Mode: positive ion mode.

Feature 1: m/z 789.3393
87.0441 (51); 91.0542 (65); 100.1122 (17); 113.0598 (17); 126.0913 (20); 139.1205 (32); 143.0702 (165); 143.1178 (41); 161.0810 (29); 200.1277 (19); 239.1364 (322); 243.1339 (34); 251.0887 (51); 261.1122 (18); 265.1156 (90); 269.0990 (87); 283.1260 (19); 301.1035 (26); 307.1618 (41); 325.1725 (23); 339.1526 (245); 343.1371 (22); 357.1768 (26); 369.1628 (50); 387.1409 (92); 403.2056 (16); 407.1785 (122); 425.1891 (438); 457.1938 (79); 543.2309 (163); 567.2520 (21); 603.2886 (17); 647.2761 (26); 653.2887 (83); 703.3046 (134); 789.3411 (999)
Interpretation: Low-mass fragments fit 91.0542 C7H7+, 87.0441 C4H7O2+. RT = 4.6 min

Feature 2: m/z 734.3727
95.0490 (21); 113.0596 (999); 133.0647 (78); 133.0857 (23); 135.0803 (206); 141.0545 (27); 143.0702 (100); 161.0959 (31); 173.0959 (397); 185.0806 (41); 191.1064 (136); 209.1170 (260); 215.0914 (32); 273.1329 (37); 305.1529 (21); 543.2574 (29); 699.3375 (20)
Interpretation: Tentative formulas, best first: C38H56NO13+ (100% of fragment height). RT = 4.7 min

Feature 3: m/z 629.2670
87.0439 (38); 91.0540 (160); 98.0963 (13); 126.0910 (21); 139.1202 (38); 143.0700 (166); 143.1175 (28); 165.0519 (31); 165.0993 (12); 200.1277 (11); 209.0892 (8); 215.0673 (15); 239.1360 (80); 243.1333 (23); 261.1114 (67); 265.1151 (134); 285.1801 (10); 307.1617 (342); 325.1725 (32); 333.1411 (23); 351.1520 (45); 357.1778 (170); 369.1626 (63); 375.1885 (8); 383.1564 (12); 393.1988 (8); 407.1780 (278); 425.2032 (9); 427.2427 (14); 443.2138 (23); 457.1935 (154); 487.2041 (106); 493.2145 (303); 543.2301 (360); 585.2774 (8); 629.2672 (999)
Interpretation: Low-mass fragments fit 91.0540 C7H7+, 87.0439 C4H7O2+. Possible markers: 91.0540 (benzyl or tropylium). RT = 4.6 min

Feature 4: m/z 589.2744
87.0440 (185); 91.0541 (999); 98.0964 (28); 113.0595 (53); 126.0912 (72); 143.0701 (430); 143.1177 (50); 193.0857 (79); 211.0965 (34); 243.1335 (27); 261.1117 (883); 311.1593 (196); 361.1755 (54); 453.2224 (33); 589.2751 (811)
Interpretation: Low-mass fragments fit 91.0541 C7H7+, 87.0440 C4H7O2+. Possible markers: 91.0541 (benzyl or tropylium). RT = 4.7 min

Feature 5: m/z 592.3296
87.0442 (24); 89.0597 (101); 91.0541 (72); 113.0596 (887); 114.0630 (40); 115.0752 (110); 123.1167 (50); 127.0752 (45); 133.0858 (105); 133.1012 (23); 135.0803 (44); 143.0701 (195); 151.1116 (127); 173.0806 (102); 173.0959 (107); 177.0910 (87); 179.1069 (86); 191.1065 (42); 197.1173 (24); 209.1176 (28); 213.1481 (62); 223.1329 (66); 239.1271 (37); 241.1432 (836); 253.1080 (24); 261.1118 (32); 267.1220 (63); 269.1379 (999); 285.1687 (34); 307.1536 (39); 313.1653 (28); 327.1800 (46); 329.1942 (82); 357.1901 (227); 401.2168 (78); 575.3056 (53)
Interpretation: Low-mass fragments fit 91.0541 C7H7+, 89.0597 C4H9O2+. Tentative formulas, best first: C28H50NO12+ (100% of fragment height); C32H50NO7S+ (100% of fragment height). RT = 4.7 min

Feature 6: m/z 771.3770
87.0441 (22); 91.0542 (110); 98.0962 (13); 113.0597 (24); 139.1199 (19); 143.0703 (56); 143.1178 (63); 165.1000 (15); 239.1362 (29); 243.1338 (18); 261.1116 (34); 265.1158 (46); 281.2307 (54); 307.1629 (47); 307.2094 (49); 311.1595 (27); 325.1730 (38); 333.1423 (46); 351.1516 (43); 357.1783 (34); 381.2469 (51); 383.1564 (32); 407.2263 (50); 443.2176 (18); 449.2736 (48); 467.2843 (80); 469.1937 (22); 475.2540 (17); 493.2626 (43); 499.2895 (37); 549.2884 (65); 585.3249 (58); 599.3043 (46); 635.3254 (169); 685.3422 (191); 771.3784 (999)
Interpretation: Low-mass fragments fit 98.0962 C6H12N+, 91.0542 C7H7+, 87.0441 C4H7O2+. Possible markers: 91.0542 (benzyl or tropylium). RT = 4.6 min

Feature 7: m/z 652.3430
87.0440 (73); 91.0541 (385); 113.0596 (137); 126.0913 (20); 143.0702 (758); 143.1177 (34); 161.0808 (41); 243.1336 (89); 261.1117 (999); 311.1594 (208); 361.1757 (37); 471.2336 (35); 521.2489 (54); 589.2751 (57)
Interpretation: Low-mass fragments fit 91.0541 C7H7+, 87.0440 C4H7O2+. Possible markers: 91.0541 (benzyl or tropylium). RT = 4.6 min

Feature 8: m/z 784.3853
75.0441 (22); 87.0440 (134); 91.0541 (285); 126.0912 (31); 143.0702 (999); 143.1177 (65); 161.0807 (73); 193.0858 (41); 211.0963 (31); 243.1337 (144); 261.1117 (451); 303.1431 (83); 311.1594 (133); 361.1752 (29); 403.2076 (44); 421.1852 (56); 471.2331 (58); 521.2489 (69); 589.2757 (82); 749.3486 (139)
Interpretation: Precursor loses H2O + NH3 to 749.3486. Low-mass fragments fit 91.0541 C7H7+, 87.0440 C4H7O2+. Possible markers: 91.0541 (benzyl or tropylium). RT = 4.7 min

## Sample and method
Organism or sample type: Homo sapiens
Instrument: Q Exactive
Study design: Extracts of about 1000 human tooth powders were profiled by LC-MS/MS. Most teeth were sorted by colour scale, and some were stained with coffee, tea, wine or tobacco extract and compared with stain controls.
Extract: methanol-water (1:1)
Material: tooth powder
Clinical group: no disease reported
Method: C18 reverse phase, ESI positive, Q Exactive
Study: phase2 1000 teeth
